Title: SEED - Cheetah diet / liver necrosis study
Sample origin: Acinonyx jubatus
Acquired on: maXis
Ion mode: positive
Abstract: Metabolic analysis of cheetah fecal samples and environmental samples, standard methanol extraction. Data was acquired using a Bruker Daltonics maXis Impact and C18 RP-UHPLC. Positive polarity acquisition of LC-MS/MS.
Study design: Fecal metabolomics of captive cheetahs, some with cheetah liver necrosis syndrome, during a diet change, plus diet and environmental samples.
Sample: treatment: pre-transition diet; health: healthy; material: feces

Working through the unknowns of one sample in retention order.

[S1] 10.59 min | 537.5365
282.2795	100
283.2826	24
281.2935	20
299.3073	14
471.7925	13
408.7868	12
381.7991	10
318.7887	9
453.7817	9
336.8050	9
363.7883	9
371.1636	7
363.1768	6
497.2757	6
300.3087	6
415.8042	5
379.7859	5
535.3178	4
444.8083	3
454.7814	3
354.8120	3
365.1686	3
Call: Likely formula C34H68N2O2 ([M+H]+, ion C34H69N2O2+). A better scan would help confirm this.
Candidates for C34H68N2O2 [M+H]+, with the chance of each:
- N-[2-(hexadecanoylamino)ethyl]hexadecanamide, CCCCCCCCCCCCCCCC(=O)NCCNC(=O)CCCCCCCCCCCCCCC 0.28
- 2-hexyl-N-[2-(2-hexyldecanoylamino)ethyl]decanamide, CCCCCCCCC(CCCCCC)C(=O)NCCNC(=O)C(CCCCCC)CCCCCCCC 0.05
- none of these 0.67
Assigned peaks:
- 282.2795 = C18H36NO+

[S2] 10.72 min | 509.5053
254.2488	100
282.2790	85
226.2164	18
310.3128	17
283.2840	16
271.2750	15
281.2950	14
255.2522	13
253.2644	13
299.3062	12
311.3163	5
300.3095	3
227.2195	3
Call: Tentatively N-[2-(tetradecanoylamino)ethyl]hexadecanamide, CCCCCCCCCCCCCCCC(=O)NCCNC(=O)CCCCCCCCCCCCC or a related isomer (C32H64N2O2, [M+H]+). Likely class: Fatty Acyls.
Candidates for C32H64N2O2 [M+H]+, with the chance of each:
- N-[2-(tetradecanoylamino)ethyl]hexadecanamide, CCCCCCCCCCCCCCCC(=O)NCCNC(=O)CCCCCCCCCCCCC 0.50
- none of these 0.50
Assigned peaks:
- 226.2164 = C14H28NO+
- 253.2644 = C16H33N2+
- 254.2488 = C16H32NO+
- 271.2750 = C16H35N2O+
- 281.2950 = C18H37N2+
- 282.2790 = C18H36NO+
- 299.3062 = C18H39N2O+

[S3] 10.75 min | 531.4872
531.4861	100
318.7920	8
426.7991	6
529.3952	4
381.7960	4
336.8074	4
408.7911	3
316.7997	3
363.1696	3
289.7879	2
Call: Composition C32H64N2NaO2+; not identified further. This ion alone may not settle the call.

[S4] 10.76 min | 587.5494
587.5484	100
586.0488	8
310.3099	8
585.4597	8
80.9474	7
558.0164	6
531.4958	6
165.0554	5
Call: Composition C36H72N2NaO2+; not identified further. This ion alone may not settle the call.

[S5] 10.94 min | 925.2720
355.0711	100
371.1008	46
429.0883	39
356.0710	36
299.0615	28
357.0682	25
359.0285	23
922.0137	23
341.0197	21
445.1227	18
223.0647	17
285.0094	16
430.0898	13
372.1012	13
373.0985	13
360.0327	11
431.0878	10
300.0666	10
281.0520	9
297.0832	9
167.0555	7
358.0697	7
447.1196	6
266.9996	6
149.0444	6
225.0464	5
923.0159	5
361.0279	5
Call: Reads as siloxane background ion.

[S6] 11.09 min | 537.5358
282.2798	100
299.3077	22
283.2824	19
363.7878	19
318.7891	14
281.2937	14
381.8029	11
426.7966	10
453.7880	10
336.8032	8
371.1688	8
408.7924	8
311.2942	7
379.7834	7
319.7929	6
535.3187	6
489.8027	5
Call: Tentatively N-[2-(hexadecanoylamino)ethyl]hexadecanamide, CCCCCCCCCCCCCCCC(=O)NCCNC(=O)CCCCCCCCCCCCCCC or a related isomer (C34H68N2O2, [M+H]+).

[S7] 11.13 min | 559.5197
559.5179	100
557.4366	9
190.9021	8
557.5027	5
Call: Reads as inorganic or metal-containing ion. A better scan would help confirm this.

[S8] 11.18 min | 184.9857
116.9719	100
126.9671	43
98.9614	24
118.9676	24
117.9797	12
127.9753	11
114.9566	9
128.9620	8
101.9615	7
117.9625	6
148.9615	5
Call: Reads as inorganic or metal-containing ion.
